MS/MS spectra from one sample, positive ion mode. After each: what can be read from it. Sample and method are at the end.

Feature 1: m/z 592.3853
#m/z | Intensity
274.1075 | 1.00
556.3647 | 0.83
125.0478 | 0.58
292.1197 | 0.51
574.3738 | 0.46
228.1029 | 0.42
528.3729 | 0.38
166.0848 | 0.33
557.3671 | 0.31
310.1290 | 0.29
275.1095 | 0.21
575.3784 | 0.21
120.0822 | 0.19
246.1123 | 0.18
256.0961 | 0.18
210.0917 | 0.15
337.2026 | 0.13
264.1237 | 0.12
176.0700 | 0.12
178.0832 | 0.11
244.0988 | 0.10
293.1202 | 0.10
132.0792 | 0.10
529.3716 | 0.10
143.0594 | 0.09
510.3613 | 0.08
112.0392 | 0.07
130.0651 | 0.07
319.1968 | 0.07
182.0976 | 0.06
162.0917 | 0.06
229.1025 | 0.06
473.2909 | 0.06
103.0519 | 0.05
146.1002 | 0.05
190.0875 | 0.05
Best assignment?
C33H54NO8+; most likely C33H53NO8 as [M+H]+. No structure assigned. (p = 0.90). Retention time: 7.7 min.
Peak formulas, by exact mass: 112.0392 = C5H6NO2+; 125.0478 = C6H7NO2+•; 130.0651 = C9H8N+; 162.0917 = C10H12NO+; 176.0700 = C10H10NO2+; 182.0976 = C13H12N+; 210.0917 = C14H12NO+; 228.1029 = C14H14NO2+; 246.1123 = C14H16NO3+; 256.0961 = C15H14NO3+; 264.1237 = C14H18NO4+; 274.1075 = C15H16NO4+; 310.1290 = C15H20NO6+; 337.2026 = C19H29O5+; 473.2909 = C28H41O6+ (C5H13NO2 lost); 556.3647 = C33H50NO6+ (2 H2O lost); 574.3738 = C33H52NO7+ (H2O lost)

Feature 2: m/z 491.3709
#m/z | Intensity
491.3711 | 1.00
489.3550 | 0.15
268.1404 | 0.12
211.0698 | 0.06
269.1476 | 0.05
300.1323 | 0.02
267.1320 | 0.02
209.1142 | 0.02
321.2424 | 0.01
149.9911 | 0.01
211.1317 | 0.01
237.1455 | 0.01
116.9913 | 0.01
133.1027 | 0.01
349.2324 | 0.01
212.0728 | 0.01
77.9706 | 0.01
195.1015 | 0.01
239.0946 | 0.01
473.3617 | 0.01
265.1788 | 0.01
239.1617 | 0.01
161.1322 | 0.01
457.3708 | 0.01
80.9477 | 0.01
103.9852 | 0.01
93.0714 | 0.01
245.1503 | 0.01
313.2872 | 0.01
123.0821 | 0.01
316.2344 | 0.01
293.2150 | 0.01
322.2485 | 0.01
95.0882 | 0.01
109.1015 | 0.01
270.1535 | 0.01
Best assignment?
Best ion formula, uncertain: C28H52NaO5+. This scan alone may not settle the call. Retention time: 8.9 min.

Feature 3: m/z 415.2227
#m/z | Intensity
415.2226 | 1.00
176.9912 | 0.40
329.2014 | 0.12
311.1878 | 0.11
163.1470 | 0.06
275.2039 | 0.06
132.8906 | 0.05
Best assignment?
Composition C19H37NaO6P+; not identified further. This scan alone may not settle the call. Retention time: 7.9 min.

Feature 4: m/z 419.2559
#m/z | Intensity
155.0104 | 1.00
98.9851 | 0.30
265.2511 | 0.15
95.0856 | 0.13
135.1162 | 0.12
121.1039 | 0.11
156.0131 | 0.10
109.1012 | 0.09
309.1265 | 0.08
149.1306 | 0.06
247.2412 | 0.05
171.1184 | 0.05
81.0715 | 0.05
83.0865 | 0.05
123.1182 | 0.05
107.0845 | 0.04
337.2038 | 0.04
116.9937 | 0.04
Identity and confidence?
Composition C21H40O6P+; not identified further. Class: Glycerophospholipids. (p = 0.95). Retention time: 8.2 min.
Peak formulas, by exact mass: 83.0865 = C6H11+; 95.0856 = C7H11+; 98.9851 = H4O4P+; 109.1012 = C8H13+; 135.1162 = C10H15+; 155.0104 = C3H8O5P+; 247.2412 = C18H31+ (C3H9O6P lost)

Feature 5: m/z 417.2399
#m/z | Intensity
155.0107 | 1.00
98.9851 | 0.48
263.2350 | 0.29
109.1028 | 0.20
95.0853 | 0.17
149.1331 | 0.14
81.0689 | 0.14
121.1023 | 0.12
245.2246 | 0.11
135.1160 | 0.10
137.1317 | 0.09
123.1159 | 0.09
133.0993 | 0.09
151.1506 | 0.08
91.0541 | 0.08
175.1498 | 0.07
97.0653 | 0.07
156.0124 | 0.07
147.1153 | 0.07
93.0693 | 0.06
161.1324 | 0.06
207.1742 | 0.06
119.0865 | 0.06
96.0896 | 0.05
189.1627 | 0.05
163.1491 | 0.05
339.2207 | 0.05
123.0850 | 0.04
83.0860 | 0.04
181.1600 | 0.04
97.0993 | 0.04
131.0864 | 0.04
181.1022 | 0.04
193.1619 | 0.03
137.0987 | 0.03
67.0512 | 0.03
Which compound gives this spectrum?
By mass alone: 161.1324 C12H17+, 149.1331 C11H17+, 97.0653 C6H9O+, 95.0853 C7H11+, 93.0693 C7H9+, 91.0541 C7H7+. Retention time: 7.5 min.

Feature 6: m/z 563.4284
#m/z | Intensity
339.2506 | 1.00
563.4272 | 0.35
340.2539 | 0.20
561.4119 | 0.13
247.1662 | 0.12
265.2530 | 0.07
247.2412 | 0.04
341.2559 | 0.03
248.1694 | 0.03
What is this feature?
Best ion formula, uncertain: C32H60NaO6+. (p = 0.59). Retention time: 9.0 min.
Peak formulas, by exact mass: 247.1662 = C14H24NaO2+; 265.2530 = C18H33O+; 339.2506 = C18H36NaO4+; 563.4272 = precursor

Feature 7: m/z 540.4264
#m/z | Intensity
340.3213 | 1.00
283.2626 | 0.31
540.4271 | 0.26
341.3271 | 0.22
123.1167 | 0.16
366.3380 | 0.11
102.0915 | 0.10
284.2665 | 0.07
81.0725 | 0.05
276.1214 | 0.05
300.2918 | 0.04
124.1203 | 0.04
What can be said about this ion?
C31H58NO6+; most likely C31H57NO6 as [M+H]+. No structure assigned. Class: Fatty Acyls. (p = 0.81). Retention time: 7.8 min.
Ranked candidates for C31H57NO6 [M+H]+: CCCCCCCCCCCCCCCC(=O)OCCN1C(C)(C)CC(OC(=O)CCC(=O)O)CC1(C)C (in silico): 23%; other: 77%
Peak formulas, by exact mass: 102.0915 = C5H12NO+; 123.1167 = C9H15+; 283.2626 = C18H35O2+; 340.3213 = C21H42NO2+; 366.3380 = C23H44NO2+ (C8H14O4 lost); 540.4271 = precursor

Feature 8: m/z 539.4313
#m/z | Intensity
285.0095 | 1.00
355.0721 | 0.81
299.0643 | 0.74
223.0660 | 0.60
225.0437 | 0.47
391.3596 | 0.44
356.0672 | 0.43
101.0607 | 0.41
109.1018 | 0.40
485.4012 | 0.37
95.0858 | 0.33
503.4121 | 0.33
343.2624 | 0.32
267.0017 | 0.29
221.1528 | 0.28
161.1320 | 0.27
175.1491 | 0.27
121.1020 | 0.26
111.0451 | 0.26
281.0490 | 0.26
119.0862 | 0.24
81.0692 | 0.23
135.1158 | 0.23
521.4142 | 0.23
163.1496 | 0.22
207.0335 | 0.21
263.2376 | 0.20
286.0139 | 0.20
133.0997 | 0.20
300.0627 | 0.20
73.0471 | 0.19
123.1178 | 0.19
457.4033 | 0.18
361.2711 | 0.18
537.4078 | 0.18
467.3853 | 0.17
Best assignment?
Precursor loses 3 H2O to 485.4012. By mass alone: 161.1320 C12H17+, 119.0862 C9H11+, 109.1018 C8H13+, 95.0858 C7H11+. Retention time: 8.9 min.

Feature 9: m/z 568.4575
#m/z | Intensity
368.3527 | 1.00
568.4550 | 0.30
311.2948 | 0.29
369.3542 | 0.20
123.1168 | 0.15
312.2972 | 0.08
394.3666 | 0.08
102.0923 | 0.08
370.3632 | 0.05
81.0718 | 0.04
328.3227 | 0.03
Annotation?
C33H62NO6+; most likely C33H61NO6 as [M+H]+. No structure assigned. This scan alone may not settle the call. (p = 0.82). Retention time: 8.4 min.
Ranked candidates for C33H61NO6 [M+H]+: CCCCCCCCCCCCCCCCCC(=O)OCCN1C(C)(C)CC(OC(=O)CCC(=O)O)CC1(C)C (in silico): 18%; other: 82%
Peak formulas, by exact mass: 102.0923 = C5H12NO+; 123.1168 = C9H15+; 311.2948 = C20H39O2+; 368.3527 = C23H46NO2+; 568.4550 = precursor

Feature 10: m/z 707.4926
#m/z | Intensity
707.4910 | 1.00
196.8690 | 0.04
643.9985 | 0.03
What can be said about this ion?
Best ion formula, uncertain: C35H72NaO12+. This ion alone may not settle the call. Retention time: 8.0 min.

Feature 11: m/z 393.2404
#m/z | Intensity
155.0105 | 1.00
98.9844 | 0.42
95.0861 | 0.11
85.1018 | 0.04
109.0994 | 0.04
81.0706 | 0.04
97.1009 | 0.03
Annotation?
Composition C19H38O6P+; not identified further. Class: Glycerophospholipids. (p = 0.99). Retention time: 7.9 min.
Peak formulas, by exact mass: 95.0861 = C7H11+; 98.9844 = H4O4P+; 155.0105 = C3H8O5P+

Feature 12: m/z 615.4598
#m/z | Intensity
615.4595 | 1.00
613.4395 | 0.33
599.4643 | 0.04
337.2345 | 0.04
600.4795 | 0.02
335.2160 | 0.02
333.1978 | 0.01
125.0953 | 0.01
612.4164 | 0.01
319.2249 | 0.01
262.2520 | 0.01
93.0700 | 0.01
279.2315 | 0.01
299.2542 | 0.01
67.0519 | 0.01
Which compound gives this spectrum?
Best ion formula, uncertain: C36H64NaO6+. This scan alone may not settle the call. Retention time: 9.1 min.

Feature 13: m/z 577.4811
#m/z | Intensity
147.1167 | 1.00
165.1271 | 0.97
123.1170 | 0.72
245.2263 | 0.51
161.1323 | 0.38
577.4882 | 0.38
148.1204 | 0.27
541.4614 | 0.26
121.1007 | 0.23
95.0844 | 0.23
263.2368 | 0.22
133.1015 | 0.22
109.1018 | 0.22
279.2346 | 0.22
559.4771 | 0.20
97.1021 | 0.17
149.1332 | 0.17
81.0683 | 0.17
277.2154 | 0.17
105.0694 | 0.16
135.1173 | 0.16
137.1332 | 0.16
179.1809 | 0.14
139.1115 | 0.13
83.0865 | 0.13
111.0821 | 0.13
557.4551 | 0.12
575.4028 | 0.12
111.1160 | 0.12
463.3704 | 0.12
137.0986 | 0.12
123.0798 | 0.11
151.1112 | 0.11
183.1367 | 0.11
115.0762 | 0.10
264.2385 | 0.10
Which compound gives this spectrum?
Tentative formulas, best first: C36H65O5+ (75% of fragment height). Precursor loses 2 H2O to 541.4614. By mass alone: 161.1323 C12H17+, 149.1332 C11H17+, 147.1167 C11H15+, 137.1332 C10H17+, 135.1173 C10H15+, 133.1015 C10H13+, 123.1170 C9H15+, 121.1007 C9H13+, 109.1018 C8H13+, 105.0694 C8H9+. Retention time: 9.1 min.

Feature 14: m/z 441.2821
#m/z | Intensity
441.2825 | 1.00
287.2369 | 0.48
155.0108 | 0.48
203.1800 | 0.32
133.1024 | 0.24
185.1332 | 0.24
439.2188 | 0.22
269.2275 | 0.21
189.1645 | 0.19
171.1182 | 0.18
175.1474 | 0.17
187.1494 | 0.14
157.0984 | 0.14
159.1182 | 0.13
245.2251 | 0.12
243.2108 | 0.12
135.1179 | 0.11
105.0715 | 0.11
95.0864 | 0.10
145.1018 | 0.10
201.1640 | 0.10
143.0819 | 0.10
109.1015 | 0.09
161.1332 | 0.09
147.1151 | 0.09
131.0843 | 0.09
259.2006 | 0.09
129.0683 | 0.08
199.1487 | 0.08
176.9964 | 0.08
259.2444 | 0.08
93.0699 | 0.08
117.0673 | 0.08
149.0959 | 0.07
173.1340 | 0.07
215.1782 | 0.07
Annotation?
By mass alone: 161.1332 C12H17+, 145.1018 C11H13+, 143.0819 C6H11N2O2+, 109.1015 C8H13+, 93.0699 C7H9+. Retention time: 7.5 min.

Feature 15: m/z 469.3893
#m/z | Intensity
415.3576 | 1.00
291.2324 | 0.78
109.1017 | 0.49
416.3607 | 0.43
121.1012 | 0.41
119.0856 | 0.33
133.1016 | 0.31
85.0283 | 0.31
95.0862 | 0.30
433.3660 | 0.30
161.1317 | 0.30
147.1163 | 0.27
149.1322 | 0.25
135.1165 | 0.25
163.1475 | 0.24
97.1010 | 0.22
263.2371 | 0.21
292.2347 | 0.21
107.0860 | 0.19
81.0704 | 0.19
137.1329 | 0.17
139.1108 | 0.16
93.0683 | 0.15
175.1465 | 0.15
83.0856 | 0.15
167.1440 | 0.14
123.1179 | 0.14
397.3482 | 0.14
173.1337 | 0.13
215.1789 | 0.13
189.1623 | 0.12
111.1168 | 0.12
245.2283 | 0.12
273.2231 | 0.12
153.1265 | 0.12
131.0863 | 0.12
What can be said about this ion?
Best ion formula, uncertain: C28H53O5+. This scan alone may not settle the call. (p = 0.69). Retention time: 8.9 min.
Peak formulas, by exact mass: 81.0704 = C6H9+; 83.0856 = C6H11+; 85.0283 = C4H5O2+; 95.0862 = C7H11+; 97.1010 = C7H13+; 107.0860 = C8H11+; 109.1017 = C8H13+; 111.1168 = C8H15+; 119.0856 = C9H11+; 121.1012 = C9H13+; 123.1179 = C9H15+; 131.0863 = C10H11+; 133.1016 = C10H13+; 135.1165 = C10H15+; 137.1329 = C10H17+; 147.1163 = C11H15+; 149.1322 = C11H17+; 161.1317 = C12H17+; 163.1475 = C12H19+; 167.1440 = C11H19O+; 215.1789 = C16H23+; 263.2371 = C18H31O+; 397.3482 = C28H45O+ (H8O4 lost); 415.3576 = C28H47O2+ (3 H2O lost)

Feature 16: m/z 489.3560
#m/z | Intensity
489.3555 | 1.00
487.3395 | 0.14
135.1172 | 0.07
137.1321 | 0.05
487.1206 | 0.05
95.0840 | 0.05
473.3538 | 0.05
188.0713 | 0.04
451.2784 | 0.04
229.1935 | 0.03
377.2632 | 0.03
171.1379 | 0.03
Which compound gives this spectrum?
Best ion formula, uncertain: C30H49O5+. This scan alone may not settle the call. Retention time: 8.3 min.

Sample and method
Species: Homo sapiens
Instrument: maXis
Study design: Plasma from people with and without HIV, with and without major depressive disorder (MDD), was analysed to test a low-biomass protocol. Groups cross HIV status, AIDS status and MDD history, with extraction blanks run on two plates.
Sample metadata: material: blood plasma; clinical group: HIV-, Lifetime MDD
Dataset: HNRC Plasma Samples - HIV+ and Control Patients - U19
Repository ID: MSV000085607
